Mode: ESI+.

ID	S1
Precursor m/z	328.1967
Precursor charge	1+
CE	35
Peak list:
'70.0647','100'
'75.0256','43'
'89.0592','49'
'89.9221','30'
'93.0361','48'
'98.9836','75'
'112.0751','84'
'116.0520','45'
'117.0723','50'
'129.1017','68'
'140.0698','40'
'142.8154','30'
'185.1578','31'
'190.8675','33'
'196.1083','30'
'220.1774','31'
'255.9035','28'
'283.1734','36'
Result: Best ion formula, uncertain: C14H26N5O4+. A better scan would help confirm this. Much of the strong signal is not assigned to this ion. The spectrum may be mixed. tR 8.8 min.

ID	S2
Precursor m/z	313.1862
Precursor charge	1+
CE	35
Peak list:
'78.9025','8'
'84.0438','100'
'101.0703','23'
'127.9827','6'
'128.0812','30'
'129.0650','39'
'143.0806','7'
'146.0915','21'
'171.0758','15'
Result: Best ion formula, uncertain: C14H25N4O4+. tR 8.7 min.
Structure candidates for C14H24N4O4 [M+H]+, most likely first: CC(=O)NC(CCC(N)=O)C(=O)NC(=O)NC1CCCCC1 (in silico), p=10%; none of these, p=90%
Assigned peaks: 171.0758 = C7H11N2O3+; 146.0915 = C5H12N3O2+; 143.0806 = C6H11N2O2+; 129.0650 = C5H9N2O2+; 128.0812 = C5H10N3O+; 101.0703 = C4H9N2O+; 84.0438 = C4H6NO+

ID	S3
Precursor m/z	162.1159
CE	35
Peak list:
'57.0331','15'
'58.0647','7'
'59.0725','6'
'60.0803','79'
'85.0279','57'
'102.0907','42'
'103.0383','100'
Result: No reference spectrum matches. Formula: undetermined. The spectrum may be mixed. tR 8.8 min.

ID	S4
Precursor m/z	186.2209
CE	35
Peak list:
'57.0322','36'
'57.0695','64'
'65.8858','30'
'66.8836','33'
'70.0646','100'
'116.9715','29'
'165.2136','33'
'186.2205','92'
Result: Composition C12H28N+; not identified further. tR 8.7 min.

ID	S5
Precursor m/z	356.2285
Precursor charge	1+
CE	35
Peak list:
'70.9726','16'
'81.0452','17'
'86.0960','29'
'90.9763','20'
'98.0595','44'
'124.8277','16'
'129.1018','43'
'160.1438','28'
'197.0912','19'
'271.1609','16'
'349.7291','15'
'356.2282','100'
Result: Best ion formula, uncertain: C16H30N5O4+. This ion alone may not settle the call. tR 8.8 min.
Assigned peaks: 356.2282 = C16H30N5O4+ (precursor); 197.0912 = C9H13N2O3+; 160.1438 = C7H18N3O+; 129.1018 = C6H13N2O+; 98.0595 = C5H8NO+; 86.0960 = C5H12N+; 81.0452 = C4H5N2+

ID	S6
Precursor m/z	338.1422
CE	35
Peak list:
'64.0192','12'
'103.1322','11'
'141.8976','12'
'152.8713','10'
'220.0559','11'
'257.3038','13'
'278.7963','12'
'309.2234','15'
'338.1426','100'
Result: Composition C12H21N5NaO5+; not identified further. A better scan would help confirm this. tR 8.7 min.

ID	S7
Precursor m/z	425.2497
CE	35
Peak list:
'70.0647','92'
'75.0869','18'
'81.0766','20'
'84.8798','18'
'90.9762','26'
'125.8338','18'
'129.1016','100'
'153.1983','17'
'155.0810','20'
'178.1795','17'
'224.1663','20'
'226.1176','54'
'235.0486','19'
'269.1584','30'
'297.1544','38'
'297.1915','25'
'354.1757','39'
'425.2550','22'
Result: C19H33N6O5+; most likely C19H32N6O5 as [M+H]+. No structure assigned. A better scan would help confirm this. tR 8.8 min.
Assigned peaks: 354.1757 = C15H24N5O5+ (C4H9N lost); 297.1544 = C13H21N4O4+; 269.1584 = C12H21N4O3+; 226.1176 = C10H16N3O3+; 155.0810 = C7H11N2O2+; 129.1016 = C6H13N2O+; 70.0647 = C4H8N+

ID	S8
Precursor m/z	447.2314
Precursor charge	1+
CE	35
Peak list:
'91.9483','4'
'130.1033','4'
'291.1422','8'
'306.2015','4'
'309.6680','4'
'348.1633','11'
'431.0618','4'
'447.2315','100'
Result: C19H32N6NaO5+; most likely C19H32N6O5 as [M+Na]+. No structure assigned. This ion alone may not settle the call. tR 8.8 min.
Assigned peaks: 447.2315 = C19H32N6NaO5+ (precursor); 291.1422 = C14H22NNaO4+•

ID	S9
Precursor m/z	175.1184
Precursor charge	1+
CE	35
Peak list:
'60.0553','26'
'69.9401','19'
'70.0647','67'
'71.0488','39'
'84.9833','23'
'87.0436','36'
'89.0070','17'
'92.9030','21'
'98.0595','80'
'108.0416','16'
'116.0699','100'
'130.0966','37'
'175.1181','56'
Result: Tentatively Arginine, NC(N)=NCCCC(N)C(=O)O (C6H14N4O2, [M+H]+). tR 8.8 min.
Structure candidates for C6H14N4O2 [M+H]+, most likely first: Arginine, NC(N)=NCCCC(N)C(=O)O, p=57%; 5-amino-5-(diaminomethylideneamino)pentanoic acid, NC(N)=NC(N)CCCC(=O)O, p=4%; none of these, p=39%
Assigned peaks: 175.1181 = C6H15N4O2+ (precursor); 130.0966 = C5H12N3O+ (CH3NO lost); 116.0699 = C5H10NO2+ (CH5N3 lost); 98.0595 = C5H8NO+ (CH7N3O lost); 87.0436 = C4H7O2+ (C2H8N4 lost); 71.0488 = C4H7O+; 70.0647 = C4H8N+

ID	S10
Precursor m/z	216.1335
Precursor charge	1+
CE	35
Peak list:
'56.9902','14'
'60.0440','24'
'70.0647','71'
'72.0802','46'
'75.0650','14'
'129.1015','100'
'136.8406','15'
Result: C9H18N3O3+; most likely C9H17N3O3 as [M+H]+. No structure assigned. Likely class: Carboxylic acids and derivatives. tR 8.7 min.
Assigned peaks: 129.1015 = C6H13N2O+ (C3H5NO2 lost); 72.0802 = C4H10N+; 70.0647 = C4H8N+; 60.0440 = C2H6NO+

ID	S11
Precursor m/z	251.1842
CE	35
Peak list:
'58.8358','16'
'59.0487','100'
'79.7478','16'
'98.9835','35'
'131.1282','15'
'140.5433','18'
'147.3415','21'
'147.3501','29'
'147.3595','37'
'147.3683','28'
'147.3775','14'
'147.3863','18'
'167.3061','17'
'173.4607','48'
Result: C12H27O5+; most likely C12H26O5 as [M+H]+. No structure assigned. Much of the strong signal is not assigned to this ion. tR 8.8 min.

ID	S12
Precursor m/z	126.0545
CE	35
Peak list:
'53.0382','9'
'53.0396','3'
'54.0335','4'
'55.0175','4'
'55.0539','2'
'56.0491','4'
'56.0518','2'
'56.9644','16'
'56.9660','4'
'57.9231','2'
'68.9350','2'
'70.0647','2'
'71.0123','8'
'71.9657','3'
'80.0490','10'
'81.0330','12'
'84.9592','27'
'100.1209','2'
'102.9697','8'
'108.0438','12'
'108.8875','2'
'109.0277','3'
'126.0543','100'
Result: Composition C6H8NO2+; not identified further. Possibly formed in the source. tR 8.7 min.
Assigned peaks: 126.0543 = C6H8NO2+ (precursor); 109.0277 = C6H5O2+ (NH3 lost); 108.0438 = C6H6NO+ (H2O lost); 81.0330 = C5H5O+ (CH3NO lost); 80.0490 = C5H6N+ (CH2O2 lost); 71.0123 = C3H3O2+ (C3H5N lost); 70.0647 = C4H8N+ (C2O2 lost); 56.0491 = C3H6N+ (C3H2O2 lost); 55.0539 = C4H7+ (C2HNO2 lost); 55.0175 = C3H3O+ (C3H5NO lost); 54.0335 = C3H4N+ (C3H4O2 lost); 53.0382 = C4H5+ (C2H3NO2 lost)

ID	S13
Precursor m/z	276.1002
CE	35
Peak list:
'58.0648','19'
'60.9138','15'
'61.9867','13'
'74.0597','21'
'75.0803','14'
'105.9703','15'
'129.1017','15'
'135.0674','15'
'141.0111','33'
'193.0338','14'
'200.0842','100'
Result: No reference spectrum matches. Candidate ion formulas, none certain: C10H18N3O4S+, score 0.87. The first would be C10H17N3O4S as [M+H]+. If C10H18N3O4S+: fragment formulas: 200.0842 C8H14N3OS+, 141.0111 C5H5N2OS+, 129.1017 C6H13N2O+, 75.0803 C4H11O+, 74.0597 C3H8NO+, 58.0648 C3H8N+. tR 8.8 min.

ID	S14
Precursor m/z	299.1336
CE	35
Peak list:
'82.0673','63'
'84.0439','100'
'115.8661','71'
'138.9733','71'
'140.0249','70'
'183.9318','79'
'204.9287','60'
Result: Composition C12H19N4O5+; not identified further. A better scan would help confirm this. Much of the strong signal is not assigned to this ion. tR 8.7 min.

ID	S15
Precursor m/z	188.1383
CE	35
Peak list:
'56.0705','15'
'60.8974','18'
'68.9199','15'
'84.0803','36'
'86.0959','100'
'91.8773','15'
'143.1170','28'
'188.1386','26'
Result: C8H18N3O2+; most likely C8H17N3O2 as [M+H]+. No structure assigned. Likely class: Carboxylic acids and derivatives. tR 8.8 min.
Assigned peaks: 188.1386 = C8H18N3O2+ (precursor); 143.1170 = C7H15N2O+ (CH3NO lost); 86.0959 = C5H12N+; 84.0803 = C5H10N+

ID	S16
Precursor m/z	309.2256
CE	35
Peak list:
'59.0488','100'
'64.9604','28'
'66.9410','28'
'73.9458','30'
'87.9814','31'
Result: Best ion formula, uncertain: C15H33O6+. A better scan would help confirm this. Much of the strong signal is not assigned to this ion. tR 8.8 min.

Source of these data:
Sample origin: Homo sapiens
Mass spectrometer: Obitrap ID-X Tribrid
Sample: time: 790 days post-mortem; decomposition stage: Skeletonised; material: tibial bone; method: HILIC, positive ESI, metabolomics; clinical group: deceased body donor
Data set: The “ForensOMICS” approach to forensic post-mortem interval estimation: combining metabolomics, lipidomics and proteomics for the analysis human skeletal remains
